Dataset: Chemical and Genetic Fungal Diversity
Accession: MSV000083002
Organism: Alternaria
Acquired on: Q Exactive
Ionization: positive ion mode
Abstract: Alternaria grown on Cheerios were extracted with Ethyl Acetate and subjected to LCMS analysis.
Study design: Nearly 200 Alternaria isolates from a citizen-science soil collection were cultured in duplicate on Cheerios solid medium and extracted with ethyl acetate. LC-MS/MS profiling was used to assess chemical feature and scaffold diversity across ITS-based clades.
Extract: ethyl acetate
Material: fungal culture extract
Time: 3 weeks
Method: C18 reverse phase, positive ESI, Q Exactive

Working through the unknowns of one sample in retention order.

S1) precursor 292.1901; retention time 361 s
292.1901:999[precursor] 154.0495:144[C7H8NO3+] 257.0804:102 196.0966:47[C10H14NO3+ loss of C7H12] 168.0652:44[C8H10NO3+] 275.0908:34 222.1122:32[C12H16NO3+ loss of C5H10] 95.0854:31[C7H11+] 137.0595:27[C8H9O2+] 81.0697:23[C6H9+] 229.0858:23 109.0646:23[C7H9O+] 99.0803:22[C6H11O+] 162.0544:21[C9H8NO2+] 151.1114:21[C10H15O+] 177.0779:20[C10H11NO2+•] 137.1322:19[C10H17+] 71.0854:18[C5H11+] 97.1009:15[C7H13+] 275.2007:14 165.1271:14[C11H17O+] 123.0802:14[C8H11O+] 93.0697:13[C7H9+] 67.0543:12[C5H7+] 95.0490:12[C6H7O+] 121.0645:12[C8H9O+] 193.1221:12[C12H17O2+ loss of C5H9NO] 182.0807:12[C9H12NO3+]
Result: Ion C17H26NO3+, likely [M+H]+ of C17H25NO3; structure open.

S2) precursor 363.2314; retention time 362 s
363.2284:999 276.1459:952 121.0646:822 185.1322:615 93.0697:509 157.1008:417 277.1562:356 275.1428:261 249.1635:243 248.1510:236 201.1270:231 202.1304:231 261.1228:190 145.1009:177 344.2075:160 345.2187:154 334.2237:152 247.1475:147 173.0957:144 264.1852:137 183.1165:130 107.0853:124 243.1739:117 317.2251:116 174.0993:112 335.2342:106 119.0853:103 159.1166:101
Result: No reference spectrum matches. No confident formula. Losses from the precursor: CH2O2 to 317.2251. Small ions: 159.1166 C12H15+, 157.1008 C12H13+, 145.1009 C11H13+, 121.0646 C8H9O+, 119.0853 C9H11+, 107.0853 C8H11+, 93.0697 C7H9+.

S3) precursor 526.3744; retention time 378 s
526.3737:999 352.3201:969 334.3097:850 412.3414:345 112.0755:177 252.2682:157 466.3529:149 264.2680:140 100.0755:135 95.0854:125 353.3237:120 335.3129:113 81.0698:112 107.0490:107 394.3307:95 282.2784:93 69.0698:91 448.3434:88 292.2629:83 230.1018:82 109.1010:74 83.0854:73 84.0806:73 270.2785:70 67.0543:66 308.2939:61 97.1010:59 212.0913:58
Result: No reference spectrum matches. Candidate ion formulas, none certain: C29H52NO7+ 0.11. Losses from the precursor: C2H4O2 to 466.3529. Small ions: 112.0755 C6H10NO+, 109.1010 C8H13+, 107.0490 C7H7O+, 100.0755 C5H10NO+, 97.1010 C7H13+, 95.0854 C7H11+, 84.0806 C5H10N+, 83.0854 C6H11+, 81.0698 C6H9+, 69.0698 C5H9+, 67.0543 C5H7+.

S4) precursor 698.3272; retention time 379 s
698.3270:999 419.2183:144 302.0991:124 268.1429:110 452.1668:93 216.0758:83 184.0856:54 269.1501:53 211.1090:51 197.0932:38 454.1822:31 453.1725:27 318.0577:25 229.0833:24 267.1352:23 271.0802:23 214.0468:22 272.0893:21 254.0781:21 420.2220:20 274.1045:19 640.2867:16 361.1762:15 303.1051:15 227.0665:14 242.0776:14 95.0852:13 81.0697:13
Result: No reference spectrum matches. Candidate ion formulas, none certain: C34H53NO12P+ 0.10. Small ions: 95.0852 C7H11+, 81.0697 C6H9+.

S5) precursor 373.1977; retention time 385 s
373.1981:999[precursor] 314.2683:86 333.1501:55 250.2525:45 268.2628:38 95.0854:32[C7H11+] 354.1983:32 296.2572:28 81.0698:26[C6H9+] 107.0490:23[C7H7O+] 69.0699:22[C5H9+] 109.1010:20[C8H13+] 121.1011:19 74.0235:18 147.0648:17[C6H11O4+] 123.1166:16[C9H15+] 107.0854:15[C8H11+] 93.0697:14[C7H9+] 67.0543:14[C5H7+] 135.1166:14[C10H15+] 129.0546:14[C6H9O3+] 101.0596:13[C5H9O2+] 149.1325:13[C11H17+] 97.1012:12[C7H13+] 83.0853:11[C6H11+] 57.0701:11[C4H9+] 55.0544:10[C4H7+] 161.1316:10[C12H17+]
Result: Tentative composition C20H30NaO5+.

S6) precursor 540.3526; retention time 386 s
522.3414:999[C29H48NO7+ loss of H2O] 99.0439:920[C5H7O2+] 284.1123:783[C13H18NO6+] 504.3308:748[C29H46NO6+ loss of 2 H2O] 192.0652:670[C10H10NO3+] 460.3433:614 478.3519:588[C28H48NO5+ loss of CH2O3] 134.0598:563[C8H8NO+] 430.2940:558[C26H40NO4+] 164.0702:438[C9H10NO2+] 208.0965:318[C11H14NO3+] 282.0965:247[C13H16NO6+] 210.0758:240[C10H12NO4+] 71.0491:211[C4H7O+] 110.0599:185[C6H8NO+] 523.3447:184 190.0859:181[C11H12NO2+] 240.1223:180[C12H18NO4+] 166.0859:174[C9H12NO2+] 224.0910:170[C11H14NO4+] 96.0441:146[C5H6NO+] 448.3044:145[C26H42NO5+ loss of C3H8O3] 150.0546:136[C8H8NO2+] 505.3344:112 95.0853:109[C7H11+] 81.0333:107[C5H5O+] 308.1125:104 404.3145:101[C25H42NO3+]
Result: Tentative composition C29H50NO8+.

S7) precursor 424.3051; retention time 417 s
149.0959:999[C10H13O+] 195.1377:396[C12H19O2+] 173.0959:342[C12H13O+] 121.1011:304 167.1064:274[C10H15O2+] 69.0699:231[C5H9+] 131.0853:219[C10H11+] 81.0698:181[C6H9+] 95.0854:167[C7H11+] 107.0854:153[C8H11+] 83.0854:145[C6H11+] 93.0698:144[C7H9+] 243.1378:115 109.1011:93[C8H13+] 123.1167:72[C9H15+] 67.0543:69[C5H7+] 364.2843:66[C22H38NO3+ loss of C2H4O2] 57.0701:62[C4H9+] 150.0992:62 55.0545:53[C4H7+] 105.0697:53[C8H9+] 79.0542:49[C6H7+] 383.2068:46 107.0489:44[C7H7O+] 187.1115:44[C13H15O+] 225.1272:43[C16H17O+] 407.2928:41 137.1325:41[C10H17+]
Result: Ion C24H42NO5+, likely [M+NH4]+ of C24H38O5; structure open. A better scan would help confirm this.

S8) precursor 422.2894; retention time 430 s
149.0959:999[C10H13O+] 147.0803:708[C10H11O+] 107.0490:688[C7H7O+] 165.0907:579[C10H13O2+] 195.1376:522[C12H19O2+] 69.0699:489[C5H9+] 121.1011:442 123.0803:366[C8H11O+] 237.1269:339 381.2390:316 93.0698:289[C7H9+] 57.0701:287[C4H9+] 71.0855:285[C5H11+] 81.0698:262[C6H9+] 95.0853:246[C7H11+] 83.0855:229[C6H11+] 89.0596:212 377.2091:198 183.1015:191[C10H15O3+] 404.3153:163 131.0854:162[C10H11+] 79.0540:161[C6H7+] 107.0853:153[C8H11+] 173.0955:150[C12H13O+] 331.1878:148 133.0856:141 123.1166:139[C9H15+] 105.0696:129[C8H9+]
Result: Tentative composition C24H40NO5+.

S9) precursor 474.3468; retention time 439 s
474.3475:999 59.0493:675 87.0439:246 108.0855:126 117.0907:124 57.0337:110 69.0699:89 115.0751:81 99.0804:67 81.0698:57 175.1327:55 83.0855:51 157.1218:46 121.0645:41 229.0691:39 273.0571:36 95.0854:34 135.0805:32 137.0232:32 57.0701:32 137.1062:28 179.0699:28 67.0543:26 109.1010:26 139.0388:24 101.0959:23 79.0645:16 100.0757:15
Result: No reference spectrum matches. No confident formula. Small ions: 157.1218 C9H17O2+, 121.0645 C8H9O+, 117.0907 C6H13O2+, 115.0751 C6H11O2+, 99.0804 C6H11O+, 95.0854 C7H11+, 87.0439 C4H7O2+, 83.0855 C6H11+, 81.0698 C6H9+, 69.0699 C5H9+, 59.0493 C3H7O+, 57.0337 C3H5O+.

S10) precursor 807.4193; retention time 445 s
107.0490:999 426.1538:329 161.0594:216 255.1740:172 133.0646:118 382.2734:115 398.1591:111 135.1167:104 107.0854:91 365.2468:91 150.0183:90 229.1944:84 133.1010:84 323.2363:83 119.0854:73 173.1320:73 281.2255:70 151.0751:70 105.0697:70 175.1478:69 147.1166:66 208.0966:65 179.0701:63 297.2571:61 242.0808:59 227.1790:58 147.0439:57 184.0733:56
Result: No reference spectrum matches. No confident formula. Small ions: 173.1320 C13H17+, 147.1166 C11H15+, 135.1167 C10H15+, 133.1010 C10H13+, 119.0854 C9H11+, 107.0854 C8H11+, 107.0490 C7H7O+, 105.0697 C8H9+.

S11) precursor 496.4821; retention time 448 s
496.4828:999[precursor] 170.1537:920[C10H20NO+] 276.1208:119 275.1176:91 310.3101:69[C20H40NO+] 89.0596:46 171.1573:45 262.1054:43 131.0490:41[C9H7O+] 113.0959:36 184.1694:35 261.1020:33 145.0759:28 479.4582:28 478.4706:26 184.0731:25 133.0857:24 241.2274:24 72.0808:23 85.1011:23 104.1069:20 478.1925:19 57.0701:19 71.0856:19
Result: Ion C30H62N3O2+, likely [M+H]+ of C30H61N3O2; structure open. Class: Fatty Acyls. A better scan would help confirm this.

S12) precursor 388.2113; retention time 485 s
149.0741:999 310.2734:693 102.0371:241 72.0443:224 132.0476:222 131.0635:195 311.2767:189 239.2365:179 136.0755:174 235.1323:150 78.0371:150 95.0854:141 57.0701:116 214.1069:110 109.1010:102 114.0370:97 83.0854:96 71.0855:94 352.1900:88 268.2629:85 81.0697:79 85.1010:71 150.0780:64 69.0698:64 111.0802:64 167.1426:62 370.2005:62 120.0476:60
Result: Ion C22H30NO5+, likely [M+H]+ of C22H29NO5; structure open. Much of the strong signal is not assigned to this ion.

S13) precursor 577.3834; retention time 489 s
119.0853:999[C9H11+] 208.0965:336[C11H14NO3+] 120.0887:250 81.0698:210[C6H9+] 95.0854:210[C7H11+] 133.0646:164[C9H9O+] 67.0542:140[C5H7+] 109.1010:110[C8H13+] 57.0701:107[C4H9+] 69.0698:105[C5H9+] 83.0854:103[C6H11+] 161.0594:99[C10H9O2+] 71.0855:91[C5H11+] 248.0916:76[C13H14NO4+] 263.1275:71[C15H19O4+] 97.1011:66[C7H13+] 189.0907:64[C12H13O2+] 224.0913:62[C11H14NO4+] 123.1165:60[C9H15+] 121.1008:58 263.2363:54[C18H31O+] 93.0698:51[C7H9+] 85.1010:50[C6H13+] 107.0853:50[C8H11+] 55.0544:49[C4H7+] 542.3477:48[C32H48NO6+ loss of H2O + NH3] 135.1166:43[C10H15+] 147.0802:42[C10H11O+]
Result: Ion C32H53N2O7+, likely [M+NH4]+ of C32H49NO7; structure open.

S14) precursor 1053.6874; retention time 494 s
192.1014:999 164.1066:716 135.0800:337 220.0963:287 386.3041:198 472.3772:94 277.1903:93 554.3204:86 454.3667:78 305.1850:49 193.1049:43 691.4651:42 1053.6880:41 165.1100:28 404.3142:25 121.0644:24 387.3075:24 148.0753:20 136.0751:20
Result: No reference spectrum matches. No confident formula. Small ions: 164.1066 C10H14NO+, 135.0800 C9H11O+.

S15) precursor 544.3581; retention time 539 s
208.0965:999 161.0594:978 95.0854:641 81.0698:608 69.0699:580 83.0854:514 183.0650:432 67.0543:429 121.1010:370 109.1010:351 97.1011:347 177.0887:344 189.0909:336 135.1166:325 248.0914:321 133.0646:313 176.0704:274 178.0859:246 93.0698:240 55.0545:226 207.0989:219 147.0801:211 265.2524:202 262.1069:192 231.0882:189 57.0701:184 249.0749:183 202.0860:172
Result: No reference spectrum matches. No confident formula. Small ions: 135.1166 C10H15+, 109.1010 C8H13+, 97.1011 C7H13+, 95.0854 C7H11+, 93.0698 C7H9+, 83.0854 C6H11+, 81.0698 C6H9+, 69.0699 C5H9+, 67.0543 C5H7+, 57.0701 C4H9+, 55.0545 C4H7+.

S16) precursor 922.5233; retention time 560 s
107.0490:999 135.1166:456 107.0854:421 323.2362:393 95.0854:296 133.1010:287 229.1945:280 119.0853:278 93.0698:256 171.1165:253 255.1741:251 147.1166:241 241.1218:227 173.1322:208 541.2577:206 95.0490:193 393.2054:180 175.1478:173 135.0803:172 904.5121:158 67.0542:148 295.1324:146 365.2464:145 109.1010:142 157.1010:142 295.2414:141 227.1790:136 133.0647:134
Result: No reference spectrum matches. No confident formula. Losses from the precursor: H2O to 904.5121. Small ions: 173.1322 C13H17+, 171.1165 C13H15+, 157.1010 C12H13+, 147.1166 C11H15+, 135.1166 C10H15+, 135.0803 C9H11O+, 133.1010 C10H13+, 119.0853 C9H11+, 109.1010 C8H13+, 107.0854 C8H11+, 107.0490 C7H7O+, 95.0854 C7H11+, 95.0490 C6H7O+, 93.0698 C7H9+, 67.0542 C5H7+.

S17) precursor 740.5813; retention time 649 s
385.3092:999[C26H41O2+] 69.0699:427[C5H9+] 324.2525:252[C19H34NO3+] 740.5835:240[precursor] 386.3127:218 83.0854:145[C6H11+] 81.0698:135[C6H9+] 306.2785:135[C20H36NO+] 95.0854:109[C7H11+] 57.0701:88[C4H9+] 133.1008:69[C10H13+] 109.1008:58[C8H13+] 121.1009:57 125.1325:56[C9H17+] 107.0854:55[C8H11+] 119.0854:53[C9H11+] 93.0698:49[C7H9+] 367.3021:48 105.0695:47[C8H9+] 135.1168:44[C10H15+] 123.1166:41[C9H15+] 55.0546:40 722.5660:38 67.0544:38 97.1013:35 145.1011:35 278.2475:33 131.0854:32
Result: Tentative composition C46H78NO6+.
